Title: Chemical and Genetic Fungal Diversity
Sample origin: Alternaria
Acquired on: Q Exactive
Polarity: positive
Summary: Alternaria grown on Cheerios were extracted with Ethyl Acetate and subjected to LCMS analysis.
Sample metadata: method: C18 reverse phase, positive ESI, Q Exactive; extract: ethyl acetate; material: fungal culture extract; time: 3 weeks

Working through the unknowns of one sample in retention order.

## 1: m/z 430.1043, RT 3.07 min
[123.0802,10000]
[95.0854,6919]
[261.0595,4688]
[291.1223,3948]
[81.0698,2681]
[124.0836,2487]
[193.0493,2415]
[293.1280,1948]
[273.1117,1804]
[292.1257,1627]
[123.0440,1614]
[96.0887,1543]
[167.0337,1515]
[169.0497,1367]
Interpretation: By mass alone: 123.0802 C8H11O+, 123.0440 C7H7O2+, 95.0854 C7H11+, 81.0698 C6H9+. Formula: undetermined. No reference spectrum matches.

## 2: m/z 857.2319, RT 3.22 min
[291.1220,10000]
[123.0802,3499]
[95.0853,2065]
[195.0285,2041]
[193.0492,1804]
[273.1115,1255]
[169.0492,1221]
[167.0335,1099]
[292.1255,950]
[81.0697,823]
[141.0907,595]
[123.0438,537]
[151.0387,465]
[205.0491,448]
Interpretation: By mass alone: 169.0492 C8H9O4+, 141.0907 C8H13O2+, 123.0802 C8H11O+, 123.0438 C7H7O2+, 95.0853 C7H11+, 81.0697 C6H9+. Formula: undetermined. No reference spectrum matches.

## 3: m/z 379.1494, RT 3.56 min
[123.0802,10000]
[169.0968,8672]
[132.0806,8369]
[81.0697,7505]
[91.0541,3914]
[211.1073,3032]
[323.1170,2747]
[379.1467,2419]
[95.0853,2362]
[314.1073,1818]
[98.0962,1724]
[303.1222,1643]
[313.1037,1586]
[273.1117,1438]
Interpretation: Tentative formulas, best first: C18H23N2O7+ 0.59. The first would be C18H22N2O7 as [M+H]+. If C18H23N2O7+: fragment formulas: 303.1222 C17H19O5+, 273.1117 C16H17O4+, 211.1073 C10H15N2O3+, 169.0968 C8H13N2O2+, 132.0806 C9H10N+, 123.0802 C8H11O+, 98.0962 C6H12N+, 95.0853 C7H11+, 91.0541 C7H7+, 81.0697 C6H9+. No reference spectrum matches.

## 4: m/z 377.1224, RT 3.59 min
[313.1040,10000]
[123.0802,3809] [C8H11O+]
[271.0961,2401] [C16H15O4+]
[243.1011,2007] [C15H15O3+]
[191.0336,1666] [C10H7O4+]
[331.1168,1649] [C18H19O6+]
[359.1113,1606] [C19H19O7+]
[303.1221,1388] [C17H19O5+]
[314.1076,1205]
[163.0386,1174] [C9H7O3+]
[95.0854,1028] [C7H11+]
[169.0856,945] [C9H13O3+]
[209.0442,759] [C10H9O5+]
[151.0750,744] [C9H11O2+]
Interpretation: C19H21O8+; most likely C19H20O8 as [M+H]+. No structure assigned. Confidence 0.78.

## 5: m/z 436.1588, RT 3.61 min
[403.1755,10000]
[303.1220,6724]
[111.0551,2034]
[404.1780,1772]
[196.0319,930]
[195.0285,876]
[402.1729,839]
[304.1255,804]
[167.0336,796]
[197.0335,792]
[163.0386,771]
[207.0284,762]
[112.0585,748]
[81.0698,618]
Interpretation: By mass alone: 111.0551 C5H7N2O+, 81.0698 C6H9+. Formula: undetermined. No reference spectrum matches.

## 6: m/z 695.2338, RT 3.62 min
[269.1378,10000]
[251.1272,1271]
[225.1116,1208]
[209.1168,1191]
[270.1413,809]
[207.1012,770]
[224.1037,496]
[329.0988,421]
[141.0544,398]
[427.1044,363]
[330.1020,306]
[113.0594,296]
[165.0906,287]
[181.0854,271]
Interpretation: Tentative formulas, best first: C24H43N2O21+ 0.31. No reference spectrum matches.

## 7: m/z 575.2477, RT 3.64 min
[269.1378,10000] [C14H21O5+]
[251.1273,1439] [C14H19O4+]
[225.1116,1152] [C12H17O4+]
[209.1168,1103] [C12H17O3+]
[270.1414,772]
[207.1009,727] [C12H15O3+]
[441.1655,425]
[298.0951,414]
[224.1038,365]
[307.0486,338]
[141.0544,328]
[307.0995,312]
[233.1170,291]
[181.0850,253]
Interpretation: Tentative composition C30H39O11+. Confidence 0.60.

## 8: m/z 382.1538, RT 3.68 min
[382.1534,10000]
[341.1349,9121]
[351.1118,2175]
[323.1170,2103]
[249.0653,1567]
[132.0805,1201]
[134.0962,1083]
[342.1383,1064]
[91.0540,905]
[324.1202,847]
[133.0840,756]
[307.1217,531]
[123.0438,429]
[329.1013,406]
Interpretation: Neutral losses: CH5N to 351.1118. By mass alone: 134.0962 C9H12N+, 132.0805 C9H10N+, 91.0540 C7H7+. Formula: undetermined. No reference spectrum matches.

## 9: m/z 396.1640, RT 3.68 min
[169.0492,10000] [C8H9O4+]
[123.0438,6431] [C7H7O2+]
[165.0907,2437] [C10H13O2+]
[273.1116,1968] [C16H17O4+]
[193.0492,1704] [C10H9O4+]
[361.1274,1490] [C19H21O7+]
[119.0854,1248] [C9H11+]
[123.0802,1218] [C8H11O+]
[183.1011,1019] [C10H15O3+]
[379.1382,931] [C19H23O8+]
[205.0492,846] [C11H9O4+]
[343.1892,795]
[105.0697,731] [C8H9+]
[227.1062,704] [C15H15O2+]
Interpretation: Tentative composition C19H26NO8+. Confidence 0.88.

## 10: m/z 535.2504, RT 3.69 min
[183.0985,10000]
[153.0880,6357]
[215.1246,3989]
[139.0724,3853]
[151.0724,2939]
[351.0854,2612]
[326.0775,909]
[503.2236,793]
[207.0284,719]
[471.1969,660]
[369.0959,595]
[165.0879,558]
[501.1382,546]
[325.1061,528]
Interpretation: Formula: undetermined. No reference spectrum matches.

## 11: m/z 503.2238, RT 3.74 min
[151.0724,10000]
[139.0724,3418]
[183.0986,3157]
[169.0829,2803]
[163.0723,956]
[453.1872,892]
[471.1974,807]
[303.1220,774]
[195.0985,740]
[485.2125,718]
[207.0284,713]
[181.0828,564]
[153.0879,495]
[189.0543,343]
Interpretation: Tentative formulas, best first: C25H36NaO9+ 0.27. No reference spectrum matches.

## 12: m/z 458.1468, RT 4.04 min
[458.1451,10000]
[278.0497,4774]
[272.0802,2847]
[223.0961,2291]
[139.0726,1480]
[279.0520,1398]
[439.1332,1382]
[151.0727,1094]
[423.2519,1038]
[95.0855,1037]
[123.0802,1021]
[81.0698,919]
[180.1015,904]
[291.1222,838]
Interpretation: By mass alone: 123.0802 C8H11O+, 95.0855 C7H11+, 81.0698 C6H9+. Formula: undetermined. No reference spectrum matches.

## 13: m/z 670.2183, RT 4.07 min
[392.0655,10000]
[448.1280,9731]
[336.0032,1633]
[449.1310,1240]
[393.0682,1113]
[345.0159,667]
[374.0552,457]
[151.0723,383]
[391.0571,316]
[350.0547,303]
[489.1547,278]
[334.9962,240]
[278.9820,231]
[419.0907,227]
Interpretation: Tentative formulas, best first: C34H37N3NaO8S+ 0.09. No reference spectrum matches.

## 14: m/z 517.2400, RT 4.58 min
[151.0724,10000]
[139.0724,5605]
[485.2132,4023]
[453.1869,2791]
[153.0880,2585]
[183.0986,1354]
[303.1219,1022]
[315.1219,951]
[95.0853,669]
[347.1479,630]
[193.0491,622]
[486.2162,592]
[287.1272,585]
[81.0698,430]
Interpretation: Neutral losses: CH4O to 485.2132. By mass alone: 95.0853 C7H11+. Tentative formulas, best first: C26H38NaO9+ 0.33. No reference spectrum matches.

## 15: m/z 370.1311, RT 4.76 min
[123.0802,10000] [C8H11O+]
[291.1220,9865] [C16H19O5+]
[95.0853,5668] [C7H11+]
[81.0697,2898] [C6H9+]
[273.1115,2365] [C16H17O4+]
[169.0492,2270] [C8H9O4+]
[107.0853,2171] [C8H11+]
[193.0493,1996] [C10H9O4+]
[109.1010,1832] [C8H13+]
[93.0697,1820] [C7H9+]
[123.0439,1749] [C7H7O2+]
[121.1008,1668] [C9H13+]
[105.0697,1645] [C8H9+]
[133.1009,1451] [C10H13+]
Interpretation: C17H24NO6S+; most likely C17H20O6S as [M+NH4]+. No structure assigned. Confidence 0.83.
Possible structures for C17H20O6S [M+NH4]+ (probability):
CC1CCCC(SC=O)CC(=O)c2c(O)cc(O)cc2CC(=O)O1 (in silico), p=16%
none of these, p=84%

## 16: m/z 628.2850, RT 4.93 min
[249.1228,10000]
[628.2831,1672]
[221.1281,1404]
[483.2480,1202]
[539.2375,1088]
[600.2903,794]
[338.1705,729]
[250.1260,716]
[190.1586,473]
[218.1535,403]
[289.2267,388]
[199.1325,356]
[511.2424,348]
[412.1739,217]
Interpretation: Tentative formulas, best first: C32H42N3O10+ 0.22. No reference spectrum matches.

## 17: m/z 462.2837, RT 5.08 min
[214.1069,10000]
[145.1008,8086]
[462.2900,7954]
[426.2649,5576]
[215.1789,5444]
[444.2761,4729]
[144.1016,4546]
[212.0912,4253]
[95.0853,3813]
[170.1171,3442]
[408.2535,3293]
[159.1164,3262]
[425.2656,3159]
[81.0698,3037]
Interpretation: By mass alone: 170.1171 C9H16NO2+, 159.1164 C12H15+, 145.1008 C11H13+, 144.1016 C7H14NO2+, 95.0853 C7H11+, 81.0698 C6H9+. Formula: undetermined. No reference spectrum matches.

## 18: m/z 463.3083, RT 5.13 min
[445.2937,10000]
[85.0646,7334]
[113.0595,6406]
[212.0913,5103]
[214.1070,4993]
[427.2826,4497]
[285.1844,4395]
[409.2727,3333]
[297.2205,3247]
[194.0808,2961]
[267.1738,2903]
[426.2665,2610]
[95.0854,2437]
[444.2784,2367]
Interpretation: By mass alone: 113.0595 C6H9O2+, 95.0854 C7H11+, 85.0646 C5H9O+. Formula: undetermined. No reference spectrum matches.

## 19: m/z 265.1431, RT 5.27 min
[139.0388,10000] [C7H7O3+]
[265.1431,9741] [precursor]
[203.1063,5308] [C13H15O2+]
[83.0490,2800] [C5H7O+]
[247.0961,2198]
[173.0958,1814] [C12H13O+]
[233.1167,1682] [C14H17O3+]
[223.0959,1382] [C12H15O4+]
[168.0778,1209] [C9H12O3+•]
[157.1009,1202] [C12H13+]
[181.0858,1090] [C10H13O3+]
[145.1009,1028] [C11H13+]
[219.1010,938] [C13H15O3+]
[191.1064,908] [C12H15O2+]
Interpretation: C15H21O4+; most likely C15H20O4 as [M+H]+. No structure assigned. A better scan would help confirm this. Confidence 0.75.

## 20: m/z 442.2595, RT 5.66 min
[398.2315,10000] [C24H32NO4+]
[130.0497,8584] [C5H8NO3+]
[81.0698,5889] [C6H9+]
[356.2212,5220] [C22H30NO3+]
[95.0854,4744] [C7H11+]
[277.1065,4697] [C15H17O5+]
[162.0216,3982]
[424.2470,2764] [C26H34NO4+]
[338.2111,2524] [C22H28NO2+]
[109.1010,2462] [C8H13+]
[214.1070,2230] [C10H16NO4+]
[67.0542,2112] [C5H7+]
[71.0855,1985] [C5H11+]
[170.1171,1965] [C9H16NO2+]
Interpretation: Tentative composition C26H36NO5+. A better scan would help confirm this. Confidence 0.79.

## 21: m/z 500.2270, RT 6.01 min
[154.0495,10000] [C7H8NO3+]
[210.1121,8916] [C11H16NO3+]
[303.1220,6260] [C17H19O5+]
[207.0284,4099] [C10H7O5+]
[189.0543,1763] [C11H9O3+]
[257.1167,1630] [C16H17O3+]
[259.1325,1359] [C16H19O3+]
[181.0492,1127] [C9H9O4+]
[168.0652,1096] [C8H10NO3+]
[81.0697,1027] [C6H9+]
[163.0387,1020] [C9H7O3+]
[233.0441,875] [C12H9O5+]
[285.1111,851] [C17H17O4+]
[195.0026,802]
Interpretation: C27H34NO8+; most likely C27H33NO8 as [M+H]+. No structure assigned. Confidence 0.73.

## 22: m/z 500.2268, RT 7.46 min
[303.1219,10000] [C17H19O5+]
[154.0495,2406] [C7H8NO3+]
[210.1121,2310] [C11H16NO3+]
[207.0285,1903] [C10H7O5+]
[163.0385,1440] [C9H7O3+]
[257.1167,1054] [C16H17O3+]
[304.1254,1038]
[189.0180,878]
[181.0492,762] [C9H9O4+]
[285.1112,621] [C17H17O4+]
[81.0698,561] [C6H9+]
[217.0491,508] [C12H9O4+]
[205.0491,474] [C11H9O4+]
[259.1322,377]
Interpretation: C27H34NO8+; most likely C27H33NO8 as [M+H]+. No structure assigned. Confidence 0.75.

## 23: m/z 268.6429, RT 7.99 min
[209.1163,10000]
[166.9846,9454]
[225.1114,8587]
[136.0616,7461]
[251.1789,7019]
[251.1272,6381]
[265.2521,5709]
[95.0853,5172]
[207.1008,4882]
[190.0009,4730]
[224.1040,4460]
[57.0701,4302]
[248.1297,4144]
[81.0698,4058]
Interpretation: By mass alone: 57.0701 C4H9+. Formula: undetermined. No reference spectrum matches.

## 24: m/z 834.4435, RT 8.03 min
[419.1747,10000] [C15H31O13+]
[619.3297,8784] [C30H51O13+]
[637.3408,5493] [C30H53O14+]
[565.2833,2294] [C26H45O13+]
[405.1586,2249] [C14H29O13+]
[620.3333,2002]
[420.1780,1359]
[593.3153,1307] [C28H49O13+]
[638.3436,1205]
[184.0730,860]
[99.0802,805] [C6H11O+]
[655.3517,776] [C30H55O15+]
[433.1895,613] [C16H33O13+]
[633.3453,477] [C31H53O13+]
Interpretation: Tentative composition C40H68NO17+. A better scan would help confirm this. Confidence 0.51.

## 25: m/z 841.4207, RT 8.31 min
[841.4154,10000] [precursor]
[99.0802,5420] [C6H11O+]
[71.0854,4373] [C5H11+]
[127.0387,1488] [C6H7O3+]
[109.0282,1188] [C6H5O2+]
[781.3946,1069] [C38H62NaO15+]
[97.0283,898] [C5H5O2+]
[725.3326,750] [C34H54NaO15+]
[81.0334,678] [C5H5O+]
[441.2083,394] [C20H34NaO9+]
[782.3953,293]
[423.1982,233] [C20H32NaO8+]
[665.3126,232] [C32H50NaO13+]
[567.2392,232] [C26H40NaO12+]
Interpretation: Tentative composition C40H66NaO17+. Confidence 0.64.

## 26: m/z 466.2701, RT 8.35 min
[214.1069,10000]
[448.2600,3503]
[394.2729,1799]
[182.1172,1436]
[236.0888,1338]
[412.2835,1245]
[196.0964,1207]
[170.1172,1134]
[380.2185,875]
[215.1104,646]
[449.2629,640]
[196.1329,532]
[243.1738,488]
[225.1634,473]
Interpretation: Neutral losses: H2O to 448.2600. By mass alone: 170.1172 C9H16NO2+. Formula: undetermined. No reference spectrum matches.

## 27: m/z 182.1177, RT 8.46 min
[182.1172,10000] [precursor]
[142.0497,2245]
[141.0544,2201]
[97.0647,1315] [C6H9O+]
[112.0390,959] [C5H6NO2+]
[139.9878,948]
[118.9672,914]
[141.9831,881]
[164.0696,785]
[123.0802,648] [C8H11O+]
[126.0549,626] [C6H8NO2+]
[165.0906,606] [C10H13O2+]
[95.0854,583] [C7H11+]
[136.0754,509] [C8H10NO+]
Interpretation: Ion formula C10H16NO2+; adduct and structure open. Confidence 0.96.
